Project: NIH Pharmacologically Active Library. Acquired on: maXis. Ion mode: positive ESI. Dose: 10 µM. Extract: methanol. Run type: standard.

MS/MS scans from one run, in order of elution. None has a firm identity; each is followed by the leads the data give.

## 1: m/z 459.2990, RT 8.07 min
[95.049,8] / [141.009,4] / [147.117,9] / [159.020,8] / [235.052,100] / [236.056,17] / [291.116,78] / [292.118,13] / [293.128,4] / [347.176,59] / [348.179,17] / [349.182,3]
Likely formula C28H43O3P ([M+H]+, ion C28H44O3P+). Likely class: Benzene and substituted derivatives. A better scan would help confirm this.
Structure candidates for C28H43O3P [M+H]+, most likely first: bis(2,4-ditert-butylphenyl) hydrogen phosphite, CC(C)(C)c1ccc(OP(O)Oc2ccc(C(C)(C)C)cc2C(C)(C)C)c(C(C)(C)C)c1 (44%); bis(3,5-ditert-butylphenyl) hydrogen phosphite, CC(C)(C)c1cc(OP(O)Oc2cc(C(C)(C)C)cc(C(C)(C)C)c2)cc(C(C)(C)C)c1 (3%); bis(3,4-ditert-butylphenyl) hydrogen phosphite, CC(C)(C)c1ccc(OP(O)Oc2ccc(C(C)(C)C)c(C(C)(C)C)c2)cc1C(C)(C)C (3%); none of these (50%)
Assigned peaks: 347.176 = C20H28O3P+; 291.116 = C16H20O3P+; 159.020 = C6H8O3P+; 147.117 = C11H15+

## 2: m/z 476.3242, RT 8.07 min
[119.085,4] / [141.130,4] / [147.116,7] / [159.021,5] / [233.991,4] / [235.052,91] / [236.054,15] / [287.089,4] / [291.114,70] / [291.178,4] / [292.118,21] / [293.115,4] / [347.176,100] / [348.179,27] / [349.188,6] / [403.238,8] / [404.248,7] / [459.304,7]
Tentatively bis(2,4-ditert-butylphenyl) hydrogen phosphite, CC(C)(C)c1ccc(OP(O)Oc2ccc(C(C)(C)C)cc2C(C)(C)C)c(C(C)(C)C)c1 (C28H43O3P, [M+NH4]+). Likely class: Benzene and substituted derivatives.
Structure candidates for C28H43O3P [M+NH4]+, most likely first: bis(2,4-ditert-butylphenyl) hydrogen phosphite, CC(C)(C)c1ccc(OP(O)Oc2ccc(C(C)(C)C)cc2C(C)(C)C)c(C(C)(C)C)c1 (56%); none of these (44%)
Assigned peaks: 459.304 = C28H44O3P+; 403.238 = C24H36O3P+; 349.188 = C20H30O3P+; 347.176 = C20H28O3P+; 291.114 = C16H20O3P+; 147.116 = C11H15+

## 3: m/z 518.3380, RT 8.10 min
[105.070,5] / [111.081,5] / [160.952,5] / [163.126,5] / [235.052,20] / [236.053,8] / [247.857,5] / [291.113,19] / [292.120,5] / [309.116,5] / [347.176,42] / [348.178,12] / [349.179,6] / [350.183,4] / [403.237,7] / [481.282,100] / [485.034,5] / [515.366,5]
Tentative composition C30H49NO4P+. Much of the strong signal is not assigned to this ion.

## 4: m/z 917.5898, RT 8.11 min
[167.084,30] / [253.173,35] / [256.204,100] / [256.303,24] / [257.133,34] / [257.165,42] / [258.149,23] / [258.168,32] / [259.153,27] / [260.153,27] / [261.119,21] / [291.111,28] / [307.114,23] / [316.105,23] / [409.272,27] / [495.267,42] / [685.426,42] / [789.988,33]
Tentative composition C56H87O6P2+. Another ion of the same compound would help confirm this.
Assigned peaks: 257.133 = C20H17+

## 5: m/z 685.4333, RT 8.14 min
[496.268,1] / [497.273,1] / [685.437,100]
Ion formula C42H63NaO4P+; adduct and structure open. Another ion of the same compound would help confirm this.
Assigned peaks: 685.437 = precursor; 497.273 = C28H43NaO4P+

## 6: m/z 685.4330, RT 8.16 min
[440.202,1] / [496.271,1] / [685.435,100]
Tentative composition C42H63NaO4P+. Another ion of the same compound would help confirm this.

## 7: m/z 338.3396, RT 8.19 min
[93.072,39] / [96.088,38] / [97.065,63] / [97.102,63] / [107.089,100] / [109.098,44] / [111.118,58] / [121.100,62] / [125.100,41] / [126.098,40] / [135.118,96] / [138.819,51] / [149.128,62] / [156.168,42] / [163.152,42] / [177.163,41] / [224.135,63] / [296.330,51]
Tentative composition C22H44NO+. Much of the strong signal is not assigned to this ion.

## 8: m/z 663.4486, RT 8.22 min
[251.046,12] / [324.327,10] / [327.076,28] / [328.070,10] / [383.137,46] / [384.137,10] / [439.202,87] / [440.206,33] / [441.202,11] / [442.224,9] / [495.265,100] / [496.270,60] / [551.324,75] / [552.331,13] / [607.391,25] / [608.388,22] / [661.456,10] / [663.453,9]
[M+H]+ of C42H63O4P, probably Tris(2,4-di-tert-butylphenyl)phosphate, CC(C)(C)c1ccc(OP(=O)(Oc2ccc(C(C)(C)C)cc2C(C)(C)C)Oc2ccc(C(C)(C)C)cc2C(C)(C)C)c(C(C)(C)C)c1. Likely class: Organic phosphoric acids and derivatives.
Structure candidates for C42H63O4P [M+H]+, most likely first: Tris(2,4-di-tert-butylphenyl)phosphate, CC(C)(C)c1ccc(OP(=O)(Oc2ccc(C(C)(C)C)cc2C(C)(C)C)Oc2ccc(C(C)(C)C)cc2C(C)(C)C)c(C(C)(C)C)c1 (80%); none of these (20%)
Assigned peaks: 663.453 = precursor; 607.391 = C38H56O4P+; 551.324 = C34H48O4P+; 495.265 = C30H40O4P+; 439.202 = C26H32O4P+; 383.137 = C22H24O4P+
